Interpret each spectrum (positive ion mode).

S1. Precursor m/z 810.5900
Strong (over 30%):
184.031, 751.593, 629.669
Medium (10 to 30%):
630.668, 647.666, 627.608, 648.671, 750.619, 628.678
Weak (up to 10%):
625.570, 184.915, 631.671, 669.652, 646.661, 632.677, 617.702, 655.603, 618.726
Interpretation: Ion formula probably C46H85NO8P+. A better scan would help confirm this. Elutes at 3171 s.

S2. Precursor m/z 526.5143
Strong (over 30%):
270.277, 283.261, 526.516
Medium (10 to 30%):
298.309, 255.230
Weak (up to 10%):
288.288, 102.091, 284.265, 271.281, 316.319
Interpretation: The ion is C33H68NO3+. A better scan would help confirm this. Elutes at 3162 s.
Fragment ions: m/z 526.516 C33H68NO3+ precursor | m/z 298.309 C19H40NO+ | m/z 288.288 C17H38NO2+ | m/z 283.261 C18H35O2+ | m/z 270.277 C17H36NO+ | m/z 255.230 C16H31O2+

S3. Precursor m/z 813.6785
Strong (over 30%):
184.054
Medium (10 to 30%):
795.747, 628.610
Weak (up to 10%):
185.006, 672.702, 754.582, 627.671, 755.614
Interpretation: Ion formula probably C47H94N2O6P+. A better scan would help confirm this. Much of the strong signal is not assigned to this ion. Elutes at 3185 s.

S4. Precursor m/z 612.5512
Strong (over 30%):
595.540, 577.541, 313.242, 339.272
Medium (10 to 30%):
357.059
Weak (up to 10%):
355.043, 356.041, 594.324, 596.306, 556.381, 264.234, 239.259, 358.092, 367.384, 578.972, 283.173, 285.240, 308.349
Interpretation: The ion is C37H74NO5+. A better scan would help confirm this. Elutes at 3193 s.

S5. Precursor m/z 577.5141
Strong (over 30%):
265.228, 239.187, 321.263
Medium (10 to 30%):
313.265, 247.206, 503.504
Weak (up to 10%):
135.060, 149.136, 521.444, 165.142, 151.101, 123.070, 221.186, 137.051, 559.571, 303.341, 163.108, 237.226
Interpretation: Ion formula probably C37H69O4+. Elutes at 3194 s.

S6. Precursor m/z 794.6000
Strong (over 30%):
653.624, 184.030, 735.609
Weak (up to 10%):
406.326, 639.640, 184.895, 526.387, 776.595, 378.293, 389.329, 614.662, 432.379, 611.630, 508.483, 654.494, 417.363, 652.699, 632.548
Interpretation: Ion formula probably C46H85NO7P+. Elutes at 3187 s.

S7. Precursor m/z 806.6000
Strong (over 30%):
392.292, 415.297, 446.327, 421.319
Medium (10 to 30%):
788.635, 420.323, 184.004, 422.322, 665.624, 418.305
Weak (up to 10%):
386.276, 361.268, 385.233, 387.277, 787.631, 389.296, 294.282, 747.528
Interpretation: Ion formula probably C47H85NO7P+. Elutes at 3173 s.
Fragment ions: m/z 420.323 C29H42NO+ | m/z 415.297 C30H39O+ | m/z 392.292 C27H38NO+

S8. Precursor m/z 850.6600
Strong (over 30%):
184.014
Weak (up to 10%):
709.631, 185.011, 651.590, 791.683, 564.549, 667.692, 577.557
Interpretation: A weak lead: PC 42:3, C50H94NO8P, [M+H-H2O]+. A better scan would help confirm this. Elutes at 3178 s.
Fragment ions: m/z 184.014 C7H7NO3P+

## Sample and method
Sample origin: Homo sapiens
Mass spectrometer: LTQ Orbitrap Velos
Preparation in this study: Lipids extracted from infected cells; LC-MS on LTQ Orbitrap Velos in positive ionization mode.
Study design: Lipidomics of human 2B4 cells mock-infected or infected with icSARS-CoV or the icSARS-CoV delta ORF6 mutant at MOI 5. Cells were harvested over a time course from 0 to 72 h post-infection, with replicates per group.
Material: cells
Strain: 2B4
Time: 24 h post-infection
Method: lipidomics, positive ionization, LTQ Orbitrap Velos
Treatment: mock infection
Dose: MOI 5
Data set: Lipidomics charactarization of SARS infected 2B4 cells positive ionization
